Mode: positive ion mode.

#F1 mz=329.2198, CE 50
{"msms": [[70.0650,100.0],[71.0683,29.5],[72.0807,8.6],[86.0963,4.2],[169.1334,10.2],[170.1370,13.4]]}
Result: Low-mass fragments fit 169.1334 C9H17N2O+, 72.0807 C4H10N+, 70.0650 C4H8N+. Commonly read as 70.0650 (proline immonium), though other structures fit. No formula scored well. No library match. The spectrum may be mixed. It comes off at 2.8 min.

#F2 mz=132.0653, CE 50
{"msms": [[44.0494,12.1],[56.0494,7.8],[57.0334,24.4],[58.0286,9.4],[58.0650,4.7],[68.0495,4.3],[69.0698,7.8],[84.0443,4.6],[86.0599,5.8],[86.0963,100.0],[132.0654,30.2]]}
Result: Ion formula C5H10NO3+; adduct and structure open. Some main peaks are unassigned, so the spectrum may be mixed. The spectrum may be mixed. It comes off at 2.8 min.

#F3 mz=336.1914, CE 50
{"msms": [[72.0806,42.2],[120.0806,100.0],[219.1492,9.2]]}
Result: Likely formula C17H25N3O4 ([M+H]+, ion C17H26N3O4+). It comes off at 2.8 min.
Possible structures for C17H25N3O4 [M+H]+ (probability): Phe-Val-Ala, CC(NC(=O)C(NC(=O)C(N)Cc1ccccc1)C(C)C)C(=O)O: 30%; Val-Phe-Ala, CC(NC(=O)C(Cc1ccccc1)NC(=O)C(N)C(C)C)C(=O)O: 9%; Val-Ala-Phe, CC(NC(=O)C(N)C(C)C)C(=O)NC(Cc1ccccc1)C(=O)O: 4%; none of these: 57%
Peaks: 72.0806 = C4H10N+; 120.0806 = C8H10N+; 219.1492 = C13H19N2O+

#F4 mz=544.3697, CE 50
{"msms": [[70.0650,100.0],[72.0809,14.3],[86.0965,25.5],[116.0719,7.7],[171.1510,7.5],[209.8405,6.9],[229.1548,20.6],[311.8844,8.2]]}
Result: Low-mass fragments fit 86.0965 C5H12N+, 72.0809 C4H10N+, 70.0650 C4H8N+. Commonly read as 86.0965 (leucine or isoleucine immonium), 70.0650 (proline immonium), though other structures fit. No formula scored well. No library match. It comes off at 2.8 min.

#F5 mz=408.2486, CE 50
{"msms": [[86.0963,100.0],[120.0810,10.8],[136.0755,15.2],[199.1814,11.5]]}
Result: [M+H]+ of C21H33N3O5; a weak lead is Leu-Ile-Tyr, CCC(C)C(NC(=O)C(N)CC(C)C)C(=O)NC(Cc1ccc(O)cc1)C(=O)O or something close to it. It comes off at 2.8 min.
Possible structures for C21H33N3O5 [M+H]+ (probability): Leu-Leu-Tyr, CC(C)CC(N)C(=O)NC(CC(C)C)C(=O)NC(Cc1ccc(O)cc1)C(=O)O: 16%; Ile-Leu-Tyr, CCC(C)C(N)C(=O)NC(CC(C)C)C(=O)NC(Cc1ccc(O)cc1)C(=O)O: 9%; Leu-Ile-Tyr, CCC(C)C(NC(=O)C(N)CC(C)C)C(=O)NC(Cc1ccc(O)cc1)C(=O)O: 6%; Ile-Ile-Tyr, CCC(C)C(N)C(=O)NC(C(=O)NC(Cc1ccc(O)cc1)C(=O)O)C(C)CC: 4%; none of these: 65%
Peaks: 86.0963 = C5H12N+; 120.0810 = C8H10N+; 136.0755 = C8H10NO+

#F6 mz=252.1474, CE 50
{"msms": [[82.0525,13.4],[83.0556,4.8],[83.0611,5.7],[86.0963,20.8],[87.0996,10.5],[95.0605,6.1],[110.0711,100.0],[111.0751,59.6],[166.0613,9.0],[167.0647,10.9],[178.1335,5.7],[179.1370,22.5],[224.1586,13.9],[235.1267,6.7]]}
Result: Low-mass fragments fit 110.0711 C5H8N3+, 95.0605 C5H7N2+, 86.0963 C5H12N+. Commonly read as 110.0711 (histidine immonium), 86.0963 (leucine or isoleucine immonium), though other structures fit. No formula scored well. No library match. The spectrum may be mixed. It comes off at 2.8 min.

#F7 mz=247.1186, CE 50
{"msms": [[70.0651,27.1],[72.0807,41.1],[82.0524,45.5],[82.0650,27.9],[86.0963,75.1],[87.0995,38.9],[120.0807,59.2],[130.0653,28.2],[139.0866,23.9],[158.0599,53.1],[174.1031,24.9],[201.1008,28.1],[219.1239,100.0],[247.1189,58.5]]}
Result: Tentative composition C12H15N4O2+. The spectrum may be mixed. It comes off at 2.8 min.
Possible structures for C12H14N4O2 [M+H]+ (probability): O=C1NC(Cc2cnc[nH]2)C(=O)N2C=CCCC12 (in silico): 8%; CC(C)C=c1[nH]c(=O)c(=Cc2c[nH]cn2)nc1O: 3%; none of these: 89%
Peaks: 70.0651 = C4H8N+; 72.0807 = C4H10N+; 82.0650 = C5H8N+; 120.0807 = C8H10N+; 130.0653 = C9H8N+; 139.0866 = C7H11N2O+; 158.0599 = C10H8NO+ (C2H7N3O lost); 174.1031 = C10H12N3+ (C2H3NO2 lost); 219.1239 = C11H15N4O+ (CO lost); 247.1189 = C12H15N4O2+ precursor

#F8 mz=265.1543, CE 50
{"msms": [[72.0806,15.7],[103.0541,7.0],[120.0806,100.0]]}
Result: [M+H]+ of C14H20N2O3; probably Phenylalanylvaline, CC(C)C(NC(=O)C(N)Cc1ccccc1)C(=O)O or a near isomer. Likely class: Carboxylic acids and derivatives. It comes off at 2.8 min.
Possible structures for C14H20N2O3 [M+H]+ (probability): Phenylalanylvaline, CC(C)C(NC(=O)C(N)Cc1ccccc1)C(=O)O: 79%; none of these: 21%
Peaks: 72.0806 = C4H10N+; 103.0541 = C8H7+; 120.0806 = C8H10N+

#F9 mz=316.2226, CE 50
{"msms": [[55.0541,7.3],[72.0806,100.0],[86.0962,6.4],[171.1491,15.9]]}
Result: [M+H]+ of C15H29N3O4; probably CC(C)C(N)C(=O)NC(C(=O)NC(C(=O)O)C(C)C)C(C)C or a near isomer. Likely class: Polypeptides. It comes off at 2.8 min.
Possible structures for C15H29N3O4 [M+H]+ (probability): CC(C)C(N)C(=O)NC(C(=O)NC(C(=O)O)C(C)C)C(C)C: 77%; none of these: 23%
Peaks: 55.0541 = C4H7+; 72.0806 = C4H10N+; 86.0962 = C5H12N+; 171.1491 = C9H19N2O+

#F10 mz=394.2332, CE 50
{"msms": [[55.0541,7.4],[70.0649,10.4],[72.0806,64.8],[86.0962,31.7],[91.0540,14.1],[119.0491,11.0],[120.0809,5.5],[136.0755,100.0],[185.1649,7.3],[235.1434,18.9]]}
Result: [M+H]+ of C20H31N3O5; a weak lead is Tyr-Val-Leu, CC(C)CC(NC(=O)C(NC(=O)C(N)Cc1ccc(O)cc1)C(C)C)C(=O)O or something close to it. It comes off at 2.8 min.
Possible structures for C20H31N3O5 [M+H]+ (probability): Tyr-Val-Leu, CC(C)CC(NC(=O)C(NC(=O)C(N)Cc1ccc(O)cc1)C(C)C)C(=O)O: 25%; Tyr-Val-Ile, CCC(C)C(NC(=O)C(NC(=O)C(N)Cc1ccc(O)cc1)C(C)C)C(=O)O: 7%; none of these: 68%
Peaks: 55.0541 = C4H7+; 70.0649 = C4H8N+; 72.0806 = C4H10N+; 86.0962 = C5H12N+; 91.0540 = C7H7+; 119.0491 = C8H7O+; 120.0809 = C8H10N+; 136.0755 = C8H10NO+; 185.1649 = C10H21N2O+; 235.1434 = C13H19N2O2+

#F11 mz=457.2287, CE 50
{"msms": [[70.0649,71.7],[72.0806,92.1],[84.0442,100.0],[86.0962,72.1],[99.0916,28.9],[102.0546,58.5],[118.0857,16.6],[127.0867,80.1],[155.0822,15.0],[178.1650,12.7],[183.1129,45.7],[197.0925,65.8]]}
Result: Low-mass fragments fit 127.0867 C6H11N2O+, 118.0857 C5H12NO2+, 102.0546 C4H8NO2+, 99.0916 C5H11N2+, 86.0962 C5H12N+, 84.0442 C4H6NO+, 72.0806 C4H10N+, 70.0649 C4H8N+. Commonly read as 86.0962 (leucine or isoleucine immonium), 84.0442 (glutamate or glutamine fragment), 70.0649 (proline immonium), though other structures fit. No formula scored well. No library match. It comes off at 2.8 min.

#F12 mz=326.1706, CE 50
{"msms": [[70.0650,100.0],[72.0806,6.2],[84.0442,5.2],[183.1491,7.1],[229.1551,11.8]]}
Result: Likely formula C15H23N3O5 ([M+H]+, ion C15H24N3O5+). The spectrum may be mixed. It comes off at 2.8 min.
Possible structures for C15H23N3O5 [M+H]+ (probability): CC(C)C(NC(=O)C1CCCN1C(=O)C1CCC(=O)N1)C(=O)O (in silico): 10%; none of these: 90%
Peaks: 70.0650 = C4H8N+; 72.0806 = C4H10N+; 84.0442 = C4H6NO+; 183.1491 = C10H19N2O+; 229.1551 = C11H21N2O3+ (C4H3NO2 lost)

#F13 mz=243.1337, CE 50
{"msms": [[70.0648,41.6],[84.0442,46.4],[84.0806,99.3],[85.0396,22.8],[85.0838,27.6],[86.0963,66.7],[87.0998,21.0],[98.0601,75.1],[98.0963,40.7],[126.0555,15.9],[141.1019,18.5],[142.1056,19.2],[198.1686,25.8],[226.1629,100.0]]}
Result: Likely formula C11H18N2O4 ([M+H]+, ion C11H19N2O4+). It comes off at 2.8 min.
Peaks: 70.0648 = C4H8N+; 84.0442 = C4H6NO+; 84.0806 = C5H10N+; 85.0396 = C3H5N2O+; 86.0963 = C5H12N+; 98.0601 = C5H8NO+; 98.0963 = C6H12N+; 126.0555 = C6H8NO2+; 141.1019 = C7H13N2O+

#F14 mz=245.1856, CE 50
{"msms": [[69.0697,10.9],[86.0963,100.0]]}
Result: [M+H]+ of C12H24N2O3; a weak lead is H-Leu-Ile-OH, CCC(C)C(NC(=O)C(N)CC(C)C)C(=O)O or something close to it. Likely class: Carboxylic acids and derivatives. It comes off at 2.8 min.
Possible structures for C12H24N2O3 [M+H]+ (probability): Isoleucylisoleucine, CCC(C)C(N)C(=O)NC(C(=O)O)C(C)CC: 6%; Leucylleucine, CC(C)CC(N)C(=O)NC(CC(C)C)C(=O)O: 5%; H-Leu-Ile-OH, CCC(C)C(NC(=O)C(N)CC(C)C)C(=O)O: 5%; H-Ile-Leu-OH, CCC(C)C(N)C(=O)NC(CC(C)C)C(=O)O: 4%; none of these: 80%
Peaks: 69.0697 = C5H9+; 86.0963 = C5H12N+

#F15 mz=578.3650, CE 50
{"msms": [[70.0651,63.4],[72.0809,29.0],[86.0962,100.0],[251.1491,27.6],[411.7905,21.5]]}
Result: Low-mass fragments fit 86.0962 C5H12N+, 72.0809 C4H10N+, 70.0651 C4H8N+. Commonly read as 86.0962 (leucine or isoleucine immonium), 70.0651 (proline immonium), though other structures fit. Ranked ion formulas (unconfirmed): C30H53NNaO8+ 0.33. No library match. It comes off at 2.8 min.

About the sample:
Organism or sample type: Escherichia coli
Acquired on: Thermo Orbitrap Exploris 240
Sample: treatment: untreated growth control; material: culture supernatant; time: 2 h; strain: clinical isolate; timepoint: 2h
Study: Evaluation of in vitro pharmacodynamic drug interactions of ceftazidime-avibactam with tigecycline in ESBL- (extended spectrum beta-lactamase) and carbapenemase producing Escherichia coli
